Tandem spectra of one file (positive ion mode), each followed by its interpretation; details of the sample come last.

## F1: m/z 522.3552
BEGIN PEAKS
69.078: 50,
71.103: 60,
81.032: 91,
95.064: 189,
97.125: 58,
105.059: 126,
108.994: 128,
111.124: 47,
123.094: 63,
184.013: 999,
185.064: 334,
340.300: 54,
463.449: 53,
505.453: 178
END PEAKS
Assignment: The ion is C26H53NO7P+. This scan alone may not settle the call. Retention time: 27.0 min.
Annotated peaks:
  m/z 340.300 C24H38N+ loss of C2H15O7P

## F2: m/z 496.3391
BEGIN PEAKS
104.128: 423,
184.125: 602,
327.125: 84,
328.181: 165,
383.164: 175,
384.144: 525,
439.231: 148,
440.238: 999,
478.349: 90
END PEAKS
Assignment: The ion is C24H51NO7P+. This scan alone may not settle the call. Much of the strong signal is not assigned to this ion. Retention time: 27.0 min.

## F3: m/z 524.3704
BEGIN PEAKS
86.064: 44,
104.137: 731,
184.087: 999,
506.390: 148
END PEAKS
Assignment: The ion is C26H55NO7P+. This scan alone may not settle the call. Retention time: 27.0 min.
Annotated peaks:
  m/z 184.087 C13H12O+•

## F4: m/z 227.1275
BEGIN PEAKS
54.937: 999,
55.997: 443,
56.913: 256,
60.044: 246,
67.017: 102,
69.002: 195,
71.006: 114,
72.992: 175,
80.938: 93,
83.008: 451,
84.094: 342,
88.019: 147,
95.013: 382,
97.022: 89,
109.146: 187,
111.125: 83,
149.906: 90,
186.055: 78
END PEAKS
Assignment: The ion is C12H19O4+. This scan alone may not settle the call. Much of the strong signal is not assigned to this ion. Retention time: 27.0 min.

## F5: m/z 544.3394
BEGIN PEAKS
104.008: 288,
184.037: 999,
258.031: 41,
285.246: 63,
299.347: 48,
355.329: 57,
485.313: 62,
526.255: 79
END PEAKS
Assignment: Ion formula probably C28H51NO7P+. This scan alone may not settle the call. Retention time: 27.1 min.
Annotated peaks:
  m/z 184.037 C4H11NO5P+

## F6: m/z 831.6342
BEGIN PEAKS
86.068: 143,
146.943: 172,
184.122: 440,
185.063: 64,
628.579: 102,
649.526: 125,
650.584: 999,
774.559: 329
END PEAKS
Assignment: Likely formula C47H89N2O6P ([M+Na]+, ion C47H89N2NaO6P+). This scan alone may not settle the call. Retention time: 27.0 min.

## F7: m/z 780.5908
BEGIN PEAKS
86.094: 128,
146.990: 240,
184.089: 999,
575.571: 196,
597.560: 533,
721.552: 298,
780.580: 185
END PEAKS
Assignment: A weak lead: PE 40:3, C45H84NO8P, [M+H-H2O]+. This scan alone may not settle the call. Retention time: 27.1 min.
Annotated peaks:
  m/z 597.560 C41H73O2+ loss of C4H10NO5P
  m/z 721.552 C43H78O6P+ loss of C2H5NO
  m/z 780.580 precursor

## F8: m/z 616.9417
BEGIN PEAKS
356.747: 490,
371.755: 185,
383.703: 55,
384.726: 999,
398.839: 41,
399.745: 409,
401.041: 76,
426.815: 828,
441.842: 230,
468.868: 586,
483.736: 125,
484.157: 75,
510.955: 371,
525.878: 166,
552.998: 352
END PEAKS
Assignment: Reads as inorganic or metal-containing ion. Retention time: 27.1 min.

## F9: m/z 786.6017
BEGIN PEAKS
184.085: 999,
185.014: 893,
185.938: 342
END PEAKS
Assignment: Ion formula probably C44H85NO8P+. Retention time: 27.0 min.

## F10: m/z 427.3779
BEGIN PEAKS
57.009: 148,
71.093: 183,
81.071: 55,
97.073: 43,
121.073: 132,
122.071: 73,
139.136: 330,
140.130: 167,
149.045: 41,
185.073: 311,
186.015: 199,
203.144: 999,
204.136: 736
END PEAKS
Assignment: The ion is C26H51O4+. This scan alone may not settle the call. Retention time: 27.1 min.

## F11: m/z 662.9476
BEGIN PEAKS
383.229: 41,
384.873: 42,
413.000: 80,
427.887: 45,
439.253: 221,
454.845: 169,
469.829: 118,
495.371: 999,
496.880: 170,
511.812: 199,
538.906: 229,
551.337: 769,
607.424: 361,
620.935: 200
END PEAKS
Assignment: Reads as inorganic or metal-containing ion. This scan alone may not settle the call. Retention time: 27.1 min.

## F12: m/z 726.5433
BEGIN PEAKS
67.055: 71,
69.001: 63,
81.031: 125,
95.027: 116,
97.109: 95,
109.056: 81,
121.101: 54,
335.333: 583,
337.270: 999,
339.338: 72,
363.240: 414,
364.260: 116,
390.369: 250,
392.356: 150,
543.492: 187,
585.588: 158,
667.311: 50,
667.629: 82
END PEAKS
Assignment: Ion formula probably C41H77NO7P+. Retention time: 27.1 min.

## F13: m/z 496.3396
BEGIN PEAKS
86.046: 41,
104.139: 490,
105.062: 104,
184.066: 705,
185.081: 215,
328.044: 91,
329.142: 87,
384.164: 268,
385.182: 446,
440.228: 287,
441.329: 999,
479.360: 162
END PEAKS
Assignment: Ion formula probably C24H51NO7P+. Much of the strong signal is not assigned to this ion. Retention time: 27.1 min.

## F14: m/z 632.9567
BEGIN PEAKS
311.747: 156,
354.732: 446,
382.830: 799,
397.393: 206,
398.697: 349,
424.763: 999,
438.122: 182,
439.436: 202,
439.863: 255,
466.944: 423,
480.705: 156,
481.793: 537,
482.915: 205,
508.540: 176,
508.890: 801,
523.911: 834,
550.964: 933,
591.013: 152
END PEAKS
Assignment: Reads as inorganic or metal-containing ion. Retention time: 27.1 min.

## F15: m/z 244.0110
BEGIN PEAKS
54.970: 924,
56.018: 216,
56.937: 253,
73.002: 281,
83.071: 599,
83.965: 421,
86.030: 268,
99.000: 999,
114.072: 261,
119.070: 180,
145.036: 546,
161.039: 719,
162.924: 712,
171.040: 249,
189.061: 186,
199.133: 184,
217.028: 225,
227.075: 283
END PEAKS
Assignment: Unknown. Retention time: 27.1 min.

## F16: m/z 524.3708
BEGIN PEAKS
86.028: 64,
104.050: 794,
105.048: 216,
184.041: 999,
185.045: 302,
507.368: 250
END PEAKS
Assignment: Ion formula probably C26H55NO7P+. Retention time: 27.0 min.

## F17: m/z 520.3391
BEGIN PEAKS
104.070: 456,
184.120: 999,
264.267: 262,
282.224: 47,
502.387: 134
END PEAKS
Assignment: The ion is C26H51NO7P+. This scan alone may not settle the call. Much of the strong signal is not assigned to this ion. Retention time: 27.0 min.

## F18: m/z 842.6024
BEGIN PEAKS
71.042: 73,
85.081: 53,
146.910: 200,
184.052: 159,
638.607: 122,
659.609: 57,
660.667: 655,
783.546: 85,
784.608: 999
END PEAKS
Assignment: Ion formula probably C48H86NNaO7P+. This scan alone may not settle the call. Retention time: 27.1 min.

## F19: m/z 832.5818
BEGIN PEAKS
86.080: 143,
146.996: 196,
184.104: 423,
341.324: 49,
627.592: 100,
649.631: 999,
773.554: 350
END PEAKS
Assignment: The ion is C46H84NNaO8P+. This scan alone may not settle the call. Retention time: 27.1 min.

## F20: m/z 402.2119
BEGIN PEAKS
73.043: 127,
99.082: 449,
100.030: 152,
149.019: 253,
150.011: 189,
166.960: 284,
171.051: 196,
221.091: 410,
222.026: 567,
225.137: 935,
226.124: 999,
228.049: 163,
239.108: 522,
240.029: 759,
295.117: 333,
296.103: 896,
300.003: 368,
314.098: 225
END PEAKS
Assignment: Reads as siloxane background ion. This scan alone may not settle the call. Retention time: 27.0 min.

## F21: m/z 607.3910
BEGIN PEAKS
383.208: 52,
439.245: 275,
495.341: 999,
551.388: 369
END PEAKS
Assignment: Ion formula probably C38H56O4P+. This scan alone may not settle the call. Retention time: 27.1 min.

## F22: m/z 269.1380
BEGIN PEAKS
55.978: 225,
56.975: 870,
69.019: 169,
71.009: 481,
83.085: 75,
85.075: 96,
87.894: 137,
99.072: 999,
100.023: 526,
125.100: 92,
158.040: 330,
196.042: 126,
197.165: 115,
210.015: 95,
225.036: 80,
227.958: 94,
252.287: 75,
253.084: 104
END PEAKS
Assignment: No confident match or formula. Retention time: 27.0 min.

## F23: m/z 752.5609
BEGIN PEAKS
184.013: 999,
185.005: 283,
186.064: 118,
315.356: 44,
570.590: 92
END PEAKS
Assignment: Ion formula probably C43H79NO7P+. This scan alone may not settle the call. Retention time: 27.1 min.

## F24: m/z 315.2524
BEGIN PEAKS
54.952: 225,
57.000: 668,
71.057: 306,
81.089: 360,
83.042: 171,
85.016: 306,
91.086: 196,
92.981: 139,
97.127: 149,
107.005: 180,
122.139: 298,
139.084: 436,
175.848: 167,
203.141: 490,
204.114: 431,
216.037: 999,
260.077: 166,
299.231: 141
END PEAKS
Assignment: Unknown. Retention time: 27.1 min.

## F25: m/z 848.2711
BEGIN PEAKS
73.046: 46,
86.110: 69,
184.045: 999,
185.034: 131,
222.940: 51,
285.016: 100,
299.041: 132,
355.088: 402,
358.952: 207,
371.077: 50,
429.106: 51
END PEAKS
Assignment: Reads as siloxane background ion. This scan alone may not settle the call. Retention time: 27.1 min.

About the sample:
Organism or sample type: Homo sapiens
MS platform: Orbitrap Eclipse
Sample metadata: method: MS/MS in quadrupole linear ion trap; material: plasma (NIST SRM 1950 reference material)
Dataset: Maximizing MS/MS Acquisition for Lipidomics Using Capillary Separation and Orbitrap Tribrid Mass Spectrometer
Tags: lipidomics, nanoLC, tribrid instrument
